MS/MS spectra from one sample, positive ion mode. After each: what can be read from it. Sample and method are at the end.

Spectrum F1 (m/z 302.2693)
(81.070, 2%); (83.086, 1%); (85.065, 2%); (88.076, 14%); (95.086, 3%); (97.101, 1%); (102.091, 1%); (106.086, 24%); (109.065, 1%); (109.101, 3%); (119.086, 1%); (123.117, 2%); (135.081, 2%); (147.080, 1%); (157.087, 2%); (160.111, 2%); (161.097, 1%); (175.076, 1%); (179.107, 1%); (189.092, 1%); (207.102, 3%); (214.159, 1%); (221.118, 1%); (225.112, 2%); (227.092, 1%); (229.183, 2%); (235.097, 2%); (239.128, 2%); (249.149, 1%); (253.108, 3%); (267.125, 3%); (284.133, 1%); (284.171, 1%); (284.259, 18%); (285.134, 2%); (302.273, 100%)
Ranked ion formulas (unconfirmed): C17H36NO3+, score 0.95. If right, neutral C17H35NO3, [M+H]+. Mass differences fit H2O to 284.259. Fragments with one fitting formula: 106.086 C4H12NO2+, 95.086 C7H11+, 88.076 C4H10NO+, 85.065 C5H9O+, 81.070 C6H9+. RT = 6.2 min

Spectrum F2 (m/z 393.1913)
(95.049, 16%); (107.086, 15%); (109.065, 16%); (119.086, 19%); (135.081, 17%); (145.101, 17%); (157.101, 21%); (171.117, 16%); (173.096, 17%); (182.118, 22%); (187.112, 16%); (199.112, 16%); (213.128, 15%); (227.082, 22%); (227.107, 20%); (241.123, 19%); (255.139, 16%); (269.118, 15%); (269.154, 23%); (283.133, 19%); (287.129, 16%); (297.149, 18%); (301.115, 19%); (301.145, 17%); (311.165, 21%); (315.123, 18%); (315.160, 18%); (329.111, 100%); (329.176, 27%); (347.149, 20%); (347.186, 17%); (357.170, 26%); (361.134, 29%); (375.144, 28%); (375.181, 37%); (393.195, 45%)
Assigned ions: 375.181 C21H27O6+, 329.176 C20H25O4+. Likely formula C21H28O7 ([M+H]+, ion C21H29O7+). Confidence 0.88. RT = 6.3 min

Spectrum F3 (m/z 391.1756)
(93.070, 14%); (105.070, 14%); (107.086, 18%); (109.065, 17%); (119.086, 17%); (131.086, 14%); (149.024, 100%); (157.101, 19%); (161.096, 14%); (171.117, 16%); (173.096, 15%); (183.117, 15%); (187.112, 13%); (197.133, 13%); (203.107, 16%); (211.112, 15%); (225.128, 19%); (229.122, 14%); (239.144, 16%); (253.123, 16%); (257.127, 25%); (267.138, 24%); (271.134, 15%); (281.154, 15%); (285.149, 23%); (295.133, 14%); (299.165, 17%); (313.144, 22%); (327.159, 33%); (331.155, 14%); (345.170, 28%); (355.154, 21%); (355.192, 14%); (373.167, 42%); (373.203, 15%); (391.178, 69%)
Mass differences fit 2 H2O to 355.154, CH2O2 to 345.170, CH2O2 + H2O to 327.159, C6H12O6 to 211.112. Fragments with one fitting formula: 171.117 C13H15+, 157.101 C12H13+, 119.086 C9H11+, 109.065 C7H9O+, 107.086 C8H11+. RT = 6.3 min

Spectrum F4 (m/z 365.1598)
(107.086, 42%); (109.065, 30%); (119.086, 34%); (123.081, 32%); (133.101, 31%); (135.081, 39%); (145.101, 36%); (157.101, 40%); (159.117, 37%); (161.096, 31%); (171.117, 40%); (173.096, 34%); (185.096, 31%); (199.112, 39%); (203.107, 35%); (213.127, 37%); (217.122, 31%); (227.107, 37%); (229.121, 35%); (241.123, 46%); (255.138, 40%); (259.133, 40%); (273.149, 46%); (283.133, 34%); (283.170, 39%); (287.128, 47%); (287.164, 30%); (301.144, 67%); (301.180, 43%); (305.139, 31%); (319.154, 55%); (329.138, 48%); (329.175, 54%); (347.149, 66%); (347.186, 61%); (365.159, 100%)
Likely formula C19H24O7 ([M+H]+, ion C19H25O7+). Confidence 0.89. RT = 6.3 min

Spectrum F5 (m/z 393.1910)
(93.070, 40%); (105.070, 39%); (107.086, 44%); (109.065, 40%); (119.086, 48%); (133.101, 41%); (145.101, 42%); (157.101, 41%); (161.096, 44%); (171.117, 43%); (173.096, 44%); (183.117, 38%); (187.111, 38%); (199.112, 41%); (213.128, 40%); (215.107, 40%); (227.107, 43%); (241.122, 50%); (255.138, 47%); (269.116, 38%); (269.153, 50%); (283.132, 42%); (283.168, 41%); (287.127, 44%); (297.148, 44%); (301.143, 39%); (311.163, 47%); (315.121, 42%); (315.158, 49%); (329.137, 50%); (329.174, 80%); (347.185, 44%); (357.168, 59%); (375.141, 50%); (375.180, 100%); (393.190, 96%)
Likely formula C21H28O7 ([M+H]+, ion C21H29O7+). Confidence 0.87. RT = 6.6 min

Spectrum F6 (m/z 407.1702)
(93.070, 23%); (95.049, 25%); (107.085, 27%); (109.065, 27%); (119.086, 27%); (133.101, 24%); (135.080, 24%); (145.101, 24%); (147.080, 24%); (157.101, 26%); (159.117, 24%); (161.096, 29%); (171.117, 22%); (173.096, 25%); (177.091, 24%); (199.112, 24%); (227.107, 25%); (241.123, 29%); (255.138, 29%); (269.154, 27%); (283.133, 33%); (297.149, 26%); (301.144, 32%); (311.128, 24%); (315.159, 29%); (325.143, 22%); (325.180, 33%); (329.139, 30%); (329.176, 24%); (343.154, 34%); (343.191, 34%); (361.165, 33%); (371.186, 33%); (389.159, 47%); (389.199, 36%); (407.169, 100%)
Likely formula C21H26O8 ([M+H]+, ion C21H27O8+). Confidence 0.84. RT = 6.6 min

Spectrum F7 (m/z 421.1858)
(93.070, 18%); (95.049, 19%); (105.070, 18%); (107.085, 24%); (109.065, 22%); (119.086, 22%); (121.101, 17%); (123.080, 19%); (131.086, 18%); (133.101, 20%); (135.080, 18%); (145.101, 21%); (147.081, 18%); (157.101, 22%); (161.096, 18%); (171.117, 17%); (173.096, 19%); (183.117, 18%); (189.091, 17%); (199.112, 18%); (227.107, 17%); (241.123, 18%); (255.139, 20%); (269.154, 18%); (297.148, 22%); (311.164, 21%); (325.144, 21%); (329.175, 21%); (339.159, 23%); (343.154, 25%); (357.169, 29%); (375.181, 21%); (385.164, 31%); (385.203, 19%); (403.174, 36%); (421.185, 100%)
Likely formula C22H28O8 ([M+H]+, ion C22H29O8+). Confidence 0.86. RT = 6.6 min.
Candidates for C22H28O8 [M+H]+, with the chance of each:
  CC1CC12C(=O)C1=C(C(=O)C2O)C2(C)CCCC(C)(CC(=O)O)C2C(O)C1OC=O (0.10)
  something else (0.90)

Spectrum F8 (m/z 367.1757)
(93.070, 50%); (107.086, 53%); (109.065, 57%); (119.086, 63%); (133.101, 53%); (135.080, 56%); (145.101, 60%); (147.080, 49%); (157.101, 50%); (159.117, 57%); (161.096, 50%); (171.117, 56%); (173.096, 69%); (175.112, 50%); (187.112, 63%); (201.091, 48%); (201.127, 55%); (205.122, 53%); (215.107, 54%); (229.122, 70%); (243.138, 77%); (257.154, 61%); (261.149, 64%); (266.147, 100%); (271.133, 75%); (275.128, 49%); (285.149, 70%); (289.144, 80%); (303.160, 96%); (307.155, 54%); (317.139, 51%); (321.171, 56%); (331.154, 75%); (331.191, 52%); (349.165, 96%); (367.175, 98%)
Likely formula C19H26O7 ([M+H]+, ion C19H27O7+). Confidence 0.93. RT = 6.7 min

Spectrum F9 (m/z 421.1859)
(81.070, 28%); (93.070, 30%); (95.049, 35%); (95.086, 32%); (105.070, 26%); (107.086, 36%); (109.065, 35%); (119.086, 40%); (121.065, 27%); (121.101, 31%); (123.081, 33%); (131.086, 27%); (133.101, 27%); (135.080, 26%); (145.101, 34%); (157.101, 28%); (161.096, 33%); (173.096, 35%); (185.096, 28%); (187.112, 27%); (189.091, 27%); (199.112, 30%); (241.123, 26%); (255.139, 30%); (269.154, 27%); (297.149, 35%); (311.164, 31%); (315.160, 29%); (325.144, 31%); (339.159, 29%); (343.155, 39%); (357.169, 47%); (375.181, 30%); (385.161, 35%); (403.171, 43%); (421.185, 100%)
Likely formula C22H28O8 ([M+H]+, ion C22H29O8+). Confidence 0.86. RT = 6.7 min

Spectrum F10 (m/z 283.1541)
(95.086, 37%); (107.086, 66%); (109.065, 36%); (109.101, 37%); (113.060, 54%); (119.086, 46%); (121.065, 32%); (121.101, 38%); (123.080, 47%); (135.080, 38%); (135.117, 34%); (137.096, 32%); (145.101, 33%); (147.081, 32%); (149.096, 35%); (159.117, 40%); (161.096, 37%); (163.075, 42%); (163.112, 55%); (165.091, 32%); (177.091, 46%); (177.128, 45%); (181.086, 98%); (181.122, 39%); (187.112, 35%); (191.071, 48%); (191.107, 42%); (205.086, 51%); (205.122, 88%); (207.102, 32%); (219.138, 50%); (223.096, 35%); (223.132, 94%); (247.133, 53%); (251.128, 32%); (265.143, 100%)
Likely formula C15H22O5 ([M+H]+, ion C15H23O5+). Confidence 0.89. RT = 6.8 min

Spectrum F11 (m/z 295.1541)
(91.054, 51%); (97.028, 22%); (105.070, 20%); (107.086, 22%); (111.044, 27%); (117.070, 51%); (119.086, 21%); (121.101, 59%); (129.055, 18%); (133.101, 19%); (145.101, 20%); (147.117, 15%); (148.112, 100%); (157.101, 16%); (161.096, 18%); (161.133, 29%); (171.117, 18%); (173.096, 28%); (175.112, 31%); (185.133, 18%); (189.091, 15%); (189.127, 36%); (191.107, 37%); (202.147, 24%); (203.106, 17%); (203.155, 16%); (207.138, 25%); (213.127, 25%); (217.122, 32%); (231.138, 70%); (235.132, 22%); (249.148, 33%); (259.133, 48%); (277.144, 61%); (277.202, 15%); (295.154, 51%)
Likely formula C16H22O5 ([M+H]+, ion C16H23O5+). Confidence 0.90. RT = 6.9 min

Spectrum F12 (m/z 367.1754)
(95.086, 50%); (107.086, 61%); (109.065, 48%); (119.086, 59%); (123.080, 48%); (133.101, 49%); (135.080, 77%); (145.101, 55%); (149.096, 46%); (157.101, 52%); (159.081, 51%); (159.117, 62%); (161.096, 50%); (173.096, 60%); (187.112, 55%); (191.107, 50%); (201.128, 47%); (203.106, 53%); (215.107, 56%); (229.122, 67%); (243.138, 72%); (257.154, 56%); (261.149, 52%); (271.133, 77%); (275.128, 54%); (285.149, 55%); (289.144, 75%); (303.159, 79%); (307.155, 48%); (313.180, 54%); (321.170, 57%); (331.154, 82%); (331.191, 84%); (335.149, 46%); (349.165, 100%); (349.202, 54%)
Likely formula C19H26O7 ([M+H]+, ion C19H27O7+). Confidence 0.88. RT = 6.9 min

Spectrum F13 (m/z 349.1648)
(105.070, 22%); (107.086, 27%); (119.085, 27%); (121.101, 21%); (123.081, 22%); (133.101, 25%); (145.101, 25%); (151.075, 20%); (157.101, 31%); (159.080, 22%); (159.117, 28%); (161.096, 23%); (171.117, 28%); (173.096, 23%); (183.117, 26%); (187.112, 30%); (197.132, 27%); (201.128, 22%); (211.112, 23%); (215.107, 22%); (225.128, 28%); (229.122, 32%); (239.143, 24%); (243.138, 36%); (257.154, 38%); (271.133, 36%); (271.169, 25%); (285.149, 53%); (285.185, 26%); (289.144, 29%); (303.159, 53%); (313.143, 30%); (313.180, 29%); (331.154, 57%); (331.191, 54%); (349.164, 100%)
Peaks explained: 331.154 C19H23O5+, 303.159 C18H23O4+, 285.149 C18H21O3+, 257.154 C17H21O2+. Likely formula C19H24O6 ([M+H]+, ion C19H25O6+). Confidence 0.87. RT = 6.9 min

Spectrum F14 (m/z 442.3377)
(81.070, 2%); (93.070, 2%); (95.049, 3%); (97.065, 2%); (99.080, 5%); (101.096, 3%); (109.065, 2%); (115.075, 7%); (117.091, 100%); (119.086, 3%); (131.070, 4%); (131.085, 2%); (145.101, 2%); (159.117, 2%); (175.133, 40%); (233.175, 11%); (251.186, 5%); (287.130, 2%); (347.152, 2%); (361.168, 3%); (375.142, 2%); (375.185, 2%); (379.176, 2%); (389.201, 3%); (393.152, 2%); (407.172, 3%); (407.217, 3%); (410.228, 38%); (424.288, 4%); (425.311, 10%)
Assigned ions: 425.311 C21H45O8+, 251.186 C12H27O5+, 233.175 C12H25O4+, 175.133 C9H19O3+, 117.091 C6H13O2+, 115.075 C6H11O2+. [M+NH4]+ of C21H44O8; best candidate, uncertain: PPG (7), CC(O)COC(C)COC(C)COC(C)COC(C)COC(C)COC(C)CO. Confidence 0.64. RT = 7.0 min.
Candidates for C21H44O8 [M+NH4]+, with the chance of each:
  PPG (7), CC(O)COC(C)COC(C)COC(C)COC(C)COC(C)COC(C)CO (0.64)
  CC(O)COCC(C)OCC(C)OCC(C)OCC(C)OCC(C)OCC(C)O (0.04)
  something else (0.32)

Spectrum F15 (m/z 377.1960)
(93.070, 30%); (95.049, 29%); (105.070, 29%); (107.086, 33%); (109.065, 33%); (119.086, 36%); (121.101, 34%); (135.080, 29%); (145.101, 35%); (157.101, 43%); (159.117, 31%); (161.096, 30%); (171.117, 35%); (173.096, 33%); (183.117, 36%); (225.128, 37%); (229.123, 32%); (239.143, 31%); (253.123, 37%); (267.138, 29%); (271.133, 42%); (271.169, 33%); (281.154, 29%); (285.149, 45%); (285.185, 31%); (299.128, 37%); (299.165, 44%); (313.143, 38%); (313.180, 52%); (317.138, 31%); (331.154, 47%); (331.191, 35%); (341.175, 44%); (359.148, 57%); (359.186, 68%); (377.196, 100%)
Likely formula C21H28O6 ([M+H]+, ion C21H29O6+). Confidence 0.87. RT = 7.0 min

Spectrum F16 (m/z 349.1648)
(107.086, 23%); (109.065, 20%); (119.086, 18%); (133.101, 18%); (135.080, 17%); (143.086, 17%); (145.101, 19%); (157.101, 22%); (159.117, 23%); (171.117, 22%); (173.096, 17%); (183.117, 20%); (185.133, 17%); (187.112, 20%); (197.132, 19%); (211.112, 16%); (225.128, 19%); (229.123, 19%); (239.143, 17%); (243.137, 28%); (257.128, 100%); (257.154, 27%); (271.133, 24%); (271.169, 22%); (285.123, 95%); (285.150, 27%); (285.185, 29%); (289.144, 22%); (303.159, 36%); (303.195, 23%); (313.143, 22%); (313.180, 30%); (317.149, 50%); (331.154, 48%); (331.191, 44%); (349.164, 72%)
Fragment formulas: 331.154 C19H23O5+, 303.159 C18H23O4+, 271.133 C17H19O3+, 257.154 C17H21O2+. Likely formula C19H24O6 ([M+H]+, ion C19H25O6+). Confidence 0.81. RT = 7.0 min

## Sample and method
Source given for the study: environmental samples
Instrument: Q Exactive
Study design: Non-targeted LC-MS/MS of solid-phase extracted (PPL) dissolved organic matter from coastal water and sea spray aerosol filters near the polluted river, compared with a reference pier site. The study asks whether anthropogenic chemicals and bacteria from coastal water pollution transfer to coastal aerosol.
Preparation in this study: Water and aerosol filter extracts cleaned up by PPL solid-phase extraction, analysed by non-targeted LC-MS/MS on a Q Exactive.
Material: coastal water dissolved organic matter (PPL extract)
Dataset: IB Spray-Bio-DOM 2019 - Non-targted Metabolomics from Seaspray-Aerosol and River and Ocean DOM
